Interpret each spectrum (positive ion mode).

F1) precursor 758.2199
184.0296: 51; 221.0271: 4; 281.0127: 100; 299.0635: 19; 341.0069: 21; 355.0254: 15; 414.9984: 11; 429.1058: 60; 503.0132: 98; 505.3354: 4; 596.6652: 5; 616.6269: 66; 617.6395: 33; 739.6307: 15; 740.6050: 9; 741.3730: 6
Reads as siloxane background ion. This scan alone may not settle the call. RT = 22.7 min

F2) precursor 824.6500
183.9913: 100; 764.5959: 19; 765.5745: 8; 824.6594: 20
Ion C48H91NO7P+, likely [M+H]+ of C48H90NO7P; structure open. This scan alone may not settle the call. RT = 22.8 min

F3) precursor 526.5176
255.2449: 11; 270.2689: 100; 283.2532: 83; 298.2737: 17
Composition C33H68NO3+; not identified further. This scan alone may not settle the call. RT = 22.7 min

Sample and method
Species: Homo sapiens
Method: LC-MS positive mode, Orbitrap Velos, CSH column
Extract: modified Folch chloroform/methanol
Material: plasma
Project: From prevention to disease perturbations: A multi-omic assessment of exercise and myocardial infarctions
